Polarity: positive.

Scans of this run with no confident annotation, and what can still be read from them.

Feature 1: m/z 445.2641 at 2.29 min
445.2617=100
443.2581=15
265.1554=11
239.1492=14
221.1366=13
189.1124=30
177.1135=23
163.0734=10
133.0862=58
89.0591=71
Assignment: [M+H]+ of C19H40O11; best candidate, uncertain: OCCOCCOCCOCCOCCOCCOCCOCCOCCOCO.

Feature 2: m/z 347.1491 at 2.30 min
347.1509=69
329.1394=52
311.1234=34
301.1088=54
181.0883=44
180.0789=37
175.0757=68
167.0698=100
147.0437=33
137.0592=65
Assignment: Formula: undetermined. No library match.

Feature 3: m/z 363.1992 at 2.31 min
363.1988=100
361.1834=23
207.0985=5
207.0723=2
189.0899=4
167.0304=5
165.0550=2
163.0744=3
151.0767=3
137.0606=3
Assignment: Tentative composition C15H32NaO8+. This ion alone may not settle the call.

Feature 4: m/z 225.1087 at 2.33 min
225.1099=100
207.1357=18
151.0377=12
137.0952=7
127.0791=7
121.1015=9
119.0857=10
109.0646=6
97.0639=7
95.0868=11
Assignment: Tentative composition C10H18NaO4+. A better scan would help confirm this.

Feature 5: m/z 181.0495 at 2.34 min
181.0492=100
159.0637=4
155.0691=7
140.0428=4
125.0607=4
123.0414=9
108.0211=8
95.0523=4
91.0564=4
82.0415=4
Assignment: Tentative composition C9H9O4+.

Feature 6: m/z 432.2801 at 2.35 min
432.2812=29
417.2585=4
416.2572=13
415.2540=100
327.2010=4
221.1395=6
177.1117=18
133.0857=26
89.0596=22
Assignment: Likely Nonaethylene glycol, OCCOCCOCCOCCOCCOCCOCCOCCOCCO (C18H38O10, [M+NH4]+). Likely class: Organooxygen compounds.
Peak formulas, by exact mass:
m/z 89.0596 C4H9O2+ (*CCOCCO)
m/z 133.0857 C6H13O3+ (*CCOCCOCCO)
m/z 177.1117 C8H17O4+ (*CCOCCOCCOCCO)
m/z 327.2010 C14H31O8+ (*OCCOCCOCCOCCOCCOCCOCCO)
m/z 415.2540 C18H39O10+
m/z 432.2812 C18H42NO10+ (precursor)
Possible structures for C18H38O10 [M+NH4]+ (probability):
Nonaethylene glycol, OCCOCCOCCOCCOCCOCCOCCOCCOCCO, p=87%
other, p=13%

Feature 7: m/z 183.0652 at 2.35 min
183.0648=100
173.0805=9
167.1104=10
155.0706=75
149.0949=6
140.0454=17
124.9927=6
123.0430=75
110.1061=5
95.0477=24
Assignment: [M+H]+ of C9H10O4; probably Syringaldehyde, COc1cc(C=O)cc(OC)c1O or a near isomer. A better scan would help confirm this.
Peak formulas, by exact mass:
m/z 123.0430 C7H7O2+
m/z 155.0706 C8H11O3+
m/z 183.0648 C9H11O4+ (precursor)
Possible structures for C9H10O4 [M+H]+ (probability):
Syringaldehyde, COc1cc(C=O)cc(OC)c1O, p=32%
2-hydroxy-4,6-dimethoxybenzaldehyde, COc1cc(O)c(C=O)c(OC)c1, p=8%
2,2-dimethoxycyclohepta-4,6-diene-1,3-dione, COC1(OC)C(=O)C=CC=CC1=O, p=6%
3,4-Dimethoxy-5-hydroxybenzaldehyde, COc1cc(C=O)cc(O)c1OC, p=4%
other, p=50%

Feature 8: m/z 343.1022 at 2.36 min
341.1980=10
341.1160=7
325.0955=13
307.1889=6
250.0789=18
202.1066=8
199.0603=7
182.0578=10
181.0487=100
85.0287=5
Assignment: Ion C15H19O9+, likely [M+H]+ of C15H18O9; structure open.
Peak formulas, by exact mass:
m/z 85.0287 C4H5O2+
m/z 181.0487 C9H9O4+
m/z 182.0578 C9H10O4+•
m/z 199.0603 C9H11O5+

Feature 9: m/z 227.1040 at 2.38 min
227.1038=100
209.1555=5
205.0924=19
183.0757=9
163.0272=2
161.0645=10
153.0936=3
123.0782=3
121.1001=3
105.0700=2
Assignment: Small ions: 105.0700 C8H9+. Formula: undetermined. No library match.

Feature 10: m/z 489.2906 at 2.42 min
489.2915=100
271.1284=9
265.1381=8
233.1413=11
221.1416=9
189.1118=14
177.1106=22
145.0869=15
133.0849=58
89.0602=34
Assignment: Ion C21H45O12+, likely [M+H]+ of C21H44O12; structure open.
Peak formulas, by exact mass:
m/z 89.0602 C4H9O2+
m/z 133.0849 C6H13O3+
m/z 189.1118 C9H17O4+
m/z 489.2915 C21H45O12+ (precursor)
Possible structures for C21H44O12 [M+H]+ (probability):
OCCOCCOCC(COCCOCCO)(COCCOCCO)COCCOCCO, p=38%
OCCOCCOCCOCC(COCCOCCOCCO)OCCOCCOCCO, p=8%
COC(O)COCCOCCOCCOCCOCCOCCOCCOCCOCCO, p=5%
other, p=49%

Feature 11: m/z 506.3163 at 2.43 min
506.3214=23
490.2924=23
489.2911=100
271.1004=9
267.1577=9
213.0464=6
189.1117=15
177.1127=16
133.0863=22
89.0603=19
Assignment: Tentative composition C21H48NO12+. This ion alone may not settle the call.
Peak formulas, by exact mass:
m/z 89.0603 C4H9O2+
m/z 133.0863 C6H13O3+
m/z 177.1127 C8H17O4+
m/z 189.1117 C9H17O4+
m/z 267.1577 C15H23O4+
m/z 489.2911 C21H45O12+
m/z 506.3214 C21H48NO12+ (precursor)

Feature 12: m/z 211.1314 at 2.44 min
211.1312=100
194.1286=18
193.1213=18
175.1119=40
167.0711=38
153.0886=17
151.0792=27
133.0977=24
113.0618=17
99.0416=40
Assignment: Tentative composition C10H20NaO3+. A better scan would help confirm this.

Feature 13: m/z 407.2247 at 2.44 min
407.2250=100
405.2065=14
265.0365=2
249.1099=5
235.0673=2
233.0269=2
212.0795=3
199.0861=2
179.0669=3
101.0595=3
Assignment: The ion is C17H36NaO9+. This ion alone may not settle the call.

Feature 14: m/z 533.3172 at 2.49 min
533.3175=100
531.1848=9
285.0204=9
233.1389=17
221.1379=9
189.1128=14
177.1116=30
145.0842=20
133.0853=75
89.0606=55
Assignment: Tentative composition C23H49O13+. A better scan would help confirm this.
Peak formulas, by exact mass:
m/z 133.0853 C6H13O3+
m/z 177.1116 C8H17O4+
m/z 189.1128 C9H17O4+
m/z 221.1379 C10H21O5+
m/z 233.1389 C11H21O5+
m/z 533.3175 C23H49O13+ (precursor)
Possible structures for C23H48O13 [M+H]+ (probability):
OCCOCCOCCOCC(COCCOCCO)(COCCOCCO)COCCOCCO, p=24%
COC(O)COCCOCCOCCOCCOCCOCCOCCOCCOCCOCCO, p=7%
other, p=69%

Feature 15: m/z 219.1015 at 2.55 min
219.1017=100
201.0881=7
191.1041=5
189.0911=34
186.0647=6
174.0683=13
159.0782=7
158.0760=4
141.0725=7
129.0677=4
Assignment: The ion is C13H15O3+.

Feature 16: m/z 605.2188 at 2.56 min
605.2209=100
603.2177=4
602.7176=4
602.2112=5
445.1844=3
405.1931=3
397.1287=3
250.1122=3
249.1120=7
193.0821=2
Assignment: The ion is C28H38NaO13+. A better scan would help confirm this.

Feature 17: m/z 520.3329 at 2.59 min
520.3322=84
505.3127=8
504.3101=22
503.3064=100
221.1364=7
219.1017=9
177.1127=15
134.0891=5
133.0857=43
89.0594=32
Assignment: Likely undecaethylene glycol, OCCOCCOCCOCCOCCOCCOCCOCCOCCOCCOCCO (C22H46O12, [M+NH4]+). Likely class: Organooxygen compounds.
Peak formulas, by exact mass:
m/z 89.0594 C4H9O2+ (*CCOCCO)
m/z 133.0857 C6H13O3+ (*CCOCCOCCO)
m/z 177.1127 C8H17O4+ (*CCOCCOCCOCCO)
m/z 219.1017 C13H15O3+
m/z 503.3064 C22H47O12+
m/z 520.3322 C22H50NO12+ (precursor)
Possible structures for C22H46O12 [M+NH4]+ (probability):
undecaethylene glycol, OCCOCCOCCOCCOCCOCCOCCOCCOCCOCCOCCO, p=86%
other, p=14%

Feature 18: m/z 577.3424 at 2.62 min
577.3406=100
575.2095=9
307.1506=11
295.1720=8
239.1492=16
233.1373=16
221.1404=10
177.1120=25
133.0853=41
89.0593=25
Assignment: Ion C25H53O14+, likely [M+H]+ of C25H52O14; structure open.
Peak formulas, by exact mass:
m/z 89.0593 C4H9O2+
m/z 133.0853 C6H13O3+
m/z 177.1120 C8H17O4+
m/z 233.1373 C11H21O5+
m/z 239.1492 C10H23O6+
m/z 577.3406 C25H53O14+ (precursor)

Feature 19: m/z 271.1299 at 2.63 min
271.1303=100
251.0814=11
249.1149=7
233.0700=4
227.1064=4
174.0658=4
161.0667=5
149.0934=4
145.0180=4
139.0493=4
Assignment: Small ions: 139.0493 C6H7N2O2+. Formula: undetermined. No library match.

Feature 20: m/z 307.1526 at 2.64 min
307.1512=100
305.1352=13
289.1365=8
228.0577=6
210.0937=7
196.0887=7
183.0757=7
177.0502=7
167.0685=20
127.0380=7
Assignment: Tentative composition C15H24NaO5+. A better scan would help confirm this.

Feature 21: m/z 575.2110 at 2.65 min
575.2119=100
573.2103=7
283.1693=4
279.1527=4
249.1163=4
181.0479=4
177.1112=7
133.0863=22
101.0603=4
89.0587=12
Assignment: Tentative composition C27H36NaO12+. A better scan would help confirm this.
Peak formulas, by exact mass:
m/z 89.0587 C4H9O2+
m/z 101.0603 C5H9O2+
m/z 133.0863 C6H13O3+
m/z 177.1112 C8H17O4+
m/z 283.1693 C19H23O2+
m/z 575.2119 C27H36NaO12+ (precursor)
Possible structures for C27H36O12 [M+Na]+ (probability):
Lyoniside, COc1cc(C2c3c(cc(OC)c(O)c3OC)CC(CO)C2COC2OCC(O)C(O)C2O)cc(OC)c1O, p=17%
other, p=83%

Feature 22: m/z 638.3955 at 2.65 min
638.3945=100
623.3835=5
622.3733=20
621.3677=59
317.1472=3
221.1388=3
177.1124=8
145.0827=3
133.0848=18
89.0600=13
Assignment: Ion C27H60NO15+, likely [M+NH4]+ of C27H56O15; structure open. Likely class: Glycerolipids.
Peak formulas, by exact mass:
m/z 89.0600 C4H9O2+
m/z 133.0848 C6H13O3+
m/z 177.1124 C8H17O4+
m/z 221.1388 C10H21O5+
m/z 621.3677 C27H57O15+
m/z 638.3945 C27H60NO15+ (precursor)

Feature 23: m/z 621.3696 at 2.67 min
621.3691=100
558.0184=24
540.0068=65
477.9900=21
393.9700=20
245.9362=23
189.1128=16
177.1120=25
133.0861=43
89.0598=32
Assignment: The ion is C27H57O15+. Much of the strong signal is not assigned to this ion.

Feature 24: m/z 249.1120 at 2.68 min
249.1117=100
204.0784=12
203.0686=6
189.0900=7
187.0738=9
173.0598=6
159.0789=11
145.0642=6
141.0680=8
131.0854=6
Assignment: Tentative composition C14H17O4+. A better scan would help confirm this.

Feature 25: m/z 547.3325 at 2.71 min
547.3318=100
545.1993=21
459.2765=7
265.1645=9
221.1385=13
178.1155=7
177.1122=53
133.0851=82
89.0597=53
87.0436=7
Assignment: Likely dodecaethylene glycol, OCCOCCOCCOCCOCCOCCOCCOCCOCCOCCOCCOCCO (C24H50O13, [M+H]+). Likely class: Organooxygen compounds.
Peak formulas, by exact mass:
m/z 87.0436 C4H7O2+
m/z 89.0597 C4H9O2+ (*CCOCCO)
m/z 133.0851 C6H13O3+ (*CCOCCOCCO)
m/z 177.1122 C8H17O4+ (*CCOCCOCCOCCO)
m/z 221.1385 C10H21O5+ (*CCOCCOCCOCCOCCO)
m/z 265.1645 C12H25O6+ (*CCOCCOCCOCCOCCOCCO)
m/z 547.3318 C24H51O13+ (precursor)
Possible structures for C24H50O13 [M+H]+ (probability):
dodecaethylene glycol, OCCOCCOCCOCCOCCOCCOCCOCCOCCOCCOCCOCCO, p=70%
other, p=30%

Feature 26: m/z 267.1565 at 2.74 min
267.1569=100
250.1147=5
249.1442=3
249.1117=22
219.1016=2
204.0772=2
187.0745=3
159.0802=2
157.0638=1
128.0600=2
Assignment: Tentative composition C13H24NaO4+. A better scan would help confirm this.

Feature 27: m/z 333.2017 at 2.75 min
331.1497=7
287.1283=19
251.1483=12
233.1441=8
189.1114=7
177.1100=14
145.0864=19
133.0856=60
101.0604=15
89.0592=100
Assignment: Small ions: 133.0856 C6H13O3+, 89.0592 C4H9O2+. Often a marker: 133.0856 (polyethylene glycol unit), 89.0592 (polyethylene glycol unit); isomers are possible. Ranked ion formulas (unconfirmed): C15H29N2O6+, score 0.11. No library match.

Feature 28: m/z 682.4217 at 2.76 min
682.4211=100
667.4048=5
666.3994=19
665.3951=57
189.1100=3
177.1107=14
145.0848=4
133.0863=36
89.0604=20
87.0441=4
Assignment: Tentative composition C29H64NO16+. This ion alone may not settle the call.
Peak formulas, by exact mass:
m/z 87.0441 C4H7O2+
m/z 89.0604 C4H9O2+
m/z 133.0863 C6H13O3+
m/z 145.0848 C7H13O3+
m/z 665.3951 C29H61O16+
m/z 682.4211 C29H64NO16+ (precursor)

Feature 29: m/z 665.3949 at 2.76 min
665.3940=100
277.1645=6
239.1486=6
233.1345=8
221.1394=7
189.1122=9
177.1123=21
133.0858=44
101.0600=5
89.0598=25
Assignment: Ion C29H61O16+, likely [M+H]+ of C29H60O16; structure open.
Peak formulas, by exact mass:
m/z 89.0598 C4H9O2+
m/z 101.0600 C5H9O2+
m/z 133.0858 C6H13O3+
m/z 177.1123 C8H17O4+
m/z 189.1122 C9H17O4+
m/z 239.1486 C10H23O6+
m/z 277.1645 C13H25O6+
m/z 665.3940 C29H61O16+ (precursor)

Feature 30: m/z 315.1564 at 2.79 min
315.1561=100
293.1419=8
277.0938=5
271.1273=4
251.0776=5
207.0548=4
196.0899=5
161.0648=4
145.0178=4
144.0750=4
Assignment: Tentative composition C17H24NaO4+. A better scan would help confirm this.

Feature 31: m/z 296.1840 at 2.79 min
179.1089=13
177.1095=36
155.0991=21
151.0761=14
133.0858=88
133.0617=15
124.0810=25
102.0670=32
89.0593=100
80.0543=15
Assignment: Small ions: 133.0858 C6H13O3+, 89.0593 C4H9O2+. Often a marker: 133.0858 (polyethylene glycol unit), 89.0593 (polyethylene glycol unit); isomers are possible. Formula: undetermined. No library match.

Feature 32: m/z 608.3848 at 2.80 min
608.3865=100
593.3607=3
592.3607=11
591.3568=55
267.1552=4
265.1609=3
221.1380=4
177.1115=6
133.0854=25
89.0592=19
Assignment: Likely HO-PEG13-OH, OCCOCCOCCOCCOCCOCCOCCOCCOCCOCCOCCOCCOCCO (C26H54O14, [M+NH4]+). Likely class: Organooxygen compounds.
Peak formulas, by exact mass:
m/z 89.0592 C4H9O2+ (*CCOCCO)
m/z 133.0854 C6H13O3+ (*CCOCCOCCO)
m/z 177.1115 C8H17O4+ (*CCOCCOCCOCCO)
m/z 221.1380 C10H21O5+ (*CCOCCOCCOCCOCCO)
m/z 591.3568 C26H55O14+
m/z 608.3865 C26H58NO14+ (precursor)
Possible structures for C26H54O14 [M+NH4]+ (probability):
HO-PEG13-OH, OCCOCCOCCOCCOCCOCCOCCOCCOCCOCCOCCOCCOCCO, p=83%
other, p=17%

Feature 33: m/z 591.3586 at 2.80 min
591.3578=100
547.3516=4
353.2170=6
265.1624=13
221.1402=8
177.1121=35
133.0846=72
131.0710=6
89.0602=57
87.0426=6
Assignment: The ion is C26H55O14+. A better scan would help confirm this.

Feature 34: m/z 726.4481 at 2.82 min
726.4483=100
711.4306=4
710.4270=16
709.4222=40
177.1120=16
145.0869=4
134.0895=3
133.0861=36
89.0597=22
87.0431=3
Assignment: Ion C31H68NO17+, likely [M+NH4]+ of C31H64O17; structure open.
Peak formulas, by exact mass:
m/z 87.0431 C4H7O2+
m/z 89.0597 C4H9O2+
m/z 133.0861 C6H13O3+
m/z 177.1120 C8H17O4+
m/z 709.4222 C31H65O17+
m/z 726.4483 C31H68NO17+ (precursor)
Possible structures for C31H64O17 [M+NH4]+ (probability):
OCCOCCOCCOCCOCCOCCOCCOCC(O)COCCOCCOCCOCCOCCOCCOCCO (in silico), p=10%
other, p=90%
